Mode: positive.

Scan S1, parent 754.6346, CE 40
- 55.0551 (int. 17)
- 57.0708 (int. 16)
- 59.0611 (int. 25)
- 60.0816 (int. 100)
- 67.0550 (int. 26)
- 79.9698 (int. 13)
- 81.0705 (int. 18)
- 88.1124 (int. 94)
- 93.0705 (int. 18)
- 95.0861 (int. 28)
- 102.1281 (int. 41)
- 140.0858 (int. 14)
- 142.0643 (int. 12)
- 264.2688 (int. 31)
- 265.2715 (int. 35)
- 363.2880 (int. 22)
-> Small ions: 102.1281 C6H16N+, 95.0861 C7H11+, 93.0705 C7H9+, 88.1124 C5H14N+, 81.0705 C6H9+, 67.0550 C5H7+, 60.0816 C3H10N+, 59.0611 C2H7N2+, 57.0708 C4H9+, 55.0551 C4H7+. RT 13.3 min.

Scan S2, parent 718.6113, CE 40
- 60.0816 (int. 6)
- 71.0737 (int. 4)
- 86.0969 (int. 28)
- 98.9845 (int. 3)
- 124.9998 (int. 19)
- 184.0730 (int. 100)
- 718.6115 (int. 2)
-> Ion formula probably C41H85NO6P+. Estimated probability 0.81. RT 13.4 min.
Annotated peaks: m/z 60.0816 C3H10N+; m/z 86.0969 C5H12N+; m/z 124.9998 C2H6O4P+; m/z 184.0730 C5H15NO4P+; m/z 718.6115 C41H85NO6P+ precursor

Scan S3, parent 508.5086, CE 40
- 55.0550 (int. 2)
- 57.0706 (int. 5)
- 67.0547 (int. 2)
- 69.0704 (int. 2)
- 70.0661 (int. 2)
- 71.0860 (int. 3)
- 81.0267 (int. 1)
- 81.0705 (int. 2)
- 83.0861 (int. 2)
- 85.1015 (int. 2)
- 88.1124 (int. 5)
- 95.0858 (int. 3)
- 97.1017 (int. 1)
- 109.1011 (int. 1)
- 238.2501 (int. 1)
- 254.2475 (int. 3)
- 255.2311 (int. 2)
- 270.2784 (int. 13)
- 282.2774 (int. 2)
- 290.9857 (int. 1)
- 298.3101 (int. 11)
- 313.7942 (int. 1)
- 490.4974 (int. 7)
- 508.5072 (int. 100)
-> Ion formula probably C33H66NO2+. This scan alone may not settle the call. Estimated probability 0.83. RT 13.4 min.
Annotated peaks: m/z 55.0550 C4H7+; m/z 57.0706 C4H9+; m/z 67.0547 C5H7+; m/z 69.0704 C5H9+; m/z 70.0661 C4H8N+; m/z 71.0860 C5H11+; m/z 81.0705 C6H9+; m/z 83.0861 C6H11+; m/z 85.1015 C6H13+; m/z 88.1124 C5H14N+; m/z 95.0858 C7H11+; m/z 97.1017 C7H13+; m/z 109.1011 C8H13+; m/z 254.2475 C16H32NO+; m/z 255.2311 C16H31O2+; m/z 270.2784 C17H36NO+; m/z 298.3101 C19H40NO+; m/z 490.4974 C33H64NO+ (loss of H2O); m/z 508.5072 C33H66NO2+ precursor

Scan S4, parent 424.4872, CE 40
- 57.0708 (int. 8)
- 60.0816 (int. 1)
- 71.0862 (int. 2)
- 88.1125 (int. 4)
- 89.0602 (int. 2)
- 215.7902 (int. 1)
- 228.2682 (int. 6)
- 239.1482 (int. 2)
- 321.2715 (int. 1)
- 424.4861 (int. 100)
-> Ion formula probably C29H62N+. This spectrum alone may not be enough to confirm it. Estimated probability 0.58. RT 13.4 min.
Chance of each structure: N-methyl-N-tetradecyltetradecan-1-amine, CCCCCCCCCCCCCCN(C)CCCCCCCCCCCCCC as [M+H]+, p=8%; butyl-didodecyl-methylazanium, CCCCCCCCCCCC[N+](C)(CCCC)CCCCCCCCCCCC as [M]+, p=3%; something else, p=89%
Annotated peaks: m/z 57.0708 C4H9+; m/z 60.0816 C3H10N+; m/z 71.0862 C5H11+; m/z 88.1125 C5H14N+; m/z 228.2682 C15H34N+; m/z 424.4861 C29H62N+ precursor

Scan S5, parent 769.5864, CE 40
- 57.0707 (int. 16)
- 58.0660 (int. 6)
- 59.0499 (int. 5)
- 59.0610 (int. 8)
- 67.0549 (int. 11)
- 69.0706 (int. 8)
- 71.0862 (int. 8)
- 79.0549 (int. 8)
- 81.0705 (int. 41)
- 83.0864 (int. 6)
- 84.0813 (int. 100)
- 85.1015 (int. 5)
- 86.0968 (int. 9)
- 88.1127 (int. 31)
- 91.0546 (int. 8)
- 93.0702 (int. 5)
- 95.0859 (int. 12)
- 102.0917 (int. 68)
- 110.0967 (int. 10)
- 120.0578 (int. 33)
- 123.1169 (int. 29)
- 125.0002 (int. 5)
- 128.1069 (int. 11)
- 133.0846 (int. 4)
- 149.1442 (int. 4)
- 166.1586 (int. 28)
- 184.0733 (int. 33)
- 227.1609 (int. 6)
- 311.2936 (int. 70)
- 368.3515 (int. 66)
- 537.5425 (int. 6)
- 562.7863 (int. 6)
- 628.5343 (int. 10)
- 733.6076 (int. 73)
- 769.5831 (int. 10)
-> Small ions: 123.1169 C9H15+, 110.0967 C7H12N+, 95.0859 C7H11+, 93.0702 C7H9+, 91.0546 C7H7+, 88.1127 C5H14N+, 86.0968 C5H12N+, 84.0813 C5H10N+, 83.0864 C6H11+, 81.0705 C6H9+, 79.0549 C6H7+, 71.0862 C5H11+, 69.0706 C5H9+, 67.0549 C5H7+, 59.0610 C2H7N2+, 58.0660 C3H8N+, 57.0707 C4H9+. RT 13.4 min.

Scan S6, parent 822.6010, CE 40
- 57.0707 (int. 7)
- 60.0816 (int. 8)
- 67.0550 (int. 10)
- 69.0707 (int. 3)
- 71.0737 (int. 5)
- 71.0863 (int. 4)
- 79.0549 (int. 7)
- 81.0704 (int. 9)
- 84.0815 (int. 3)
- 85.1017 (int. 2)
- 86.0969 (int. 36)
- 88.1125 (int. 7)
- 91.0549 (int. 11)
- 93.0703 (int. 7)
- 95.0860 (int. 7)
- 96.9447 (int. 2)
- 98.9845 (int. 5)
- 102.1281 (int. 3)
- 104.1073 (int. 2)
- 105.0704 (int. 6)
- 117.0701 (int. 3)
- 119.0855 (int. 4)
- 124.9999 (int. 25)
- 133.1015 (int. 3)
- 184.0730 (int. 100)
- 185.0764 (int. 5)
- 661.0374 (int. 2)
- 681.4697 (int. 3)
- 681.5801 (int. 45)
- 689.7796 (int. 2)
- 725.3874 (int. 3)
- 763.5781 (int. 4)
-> Ion formula probably C47H85NO8P+. Estimated probability 0.86. RT 13.4 min.
Annotated peaks: m/z 57.0707 C4H9+; m/z 60.0816 C3H10N+; m/z 67.0550 C5H7+; m/z 79.0549 C6H7+; m/z 81.0704 C6H9+; m/z 86.0969 C5H12N+; m/z 88.1125 C5H14N+; m/z 91.0549 C7H7+; m/z 93.0703 C7H9+; m/z 95.0860 C7H11+; m/z 98.9845 H4O4P+; m/z 105.0704 C8H9+; m/z 119.0855 C9H11+; m/z 124.9999 C2H6O4P+; m/z 184.0730 C5H15NO4P+

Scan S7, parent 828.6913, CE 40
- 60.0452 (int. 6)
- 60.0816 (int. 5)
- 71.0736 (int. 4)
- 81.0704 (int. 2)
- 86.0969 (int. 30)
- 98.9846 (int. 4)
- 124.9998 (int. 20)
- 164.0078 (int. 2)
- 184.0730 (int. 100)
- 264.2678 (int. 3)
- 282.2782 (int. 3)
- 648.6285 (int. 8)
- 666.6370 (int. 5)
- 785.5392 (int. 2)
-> Small ions: 86.0969 C5H12N+, 60.0816 C3H10N+, 60.0452 C2H6NO+. The spectrum may be mixed. RT 13.4 min.

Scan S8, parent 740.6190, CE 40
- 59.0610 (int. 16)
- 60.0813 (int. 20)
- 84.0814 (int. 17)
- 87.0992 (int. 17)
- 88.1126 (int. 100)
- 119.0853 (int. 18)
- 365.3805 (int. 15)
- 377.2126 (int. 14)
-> Ion formula probably C47H82NO5+. Estimated probability 0.59. RT 13.3 min.
Annotated peaks: m/z 119.0853 C9H11+; m/z 365.3805 C25H49O+; m/z 377.2126 C25H29O3+

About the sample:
Organism: Mus musculus
Acquired on: Thermo Q Exactive Plus Orbitrap
Genotype: Fgf21 floxed control (wild type)
Time: 3 days post-surgery
Method: positive ion mode, reversed phase C18
Treatment: sham surgery (control)
Material: heart
Run details: timepoint: 3 Days
Title: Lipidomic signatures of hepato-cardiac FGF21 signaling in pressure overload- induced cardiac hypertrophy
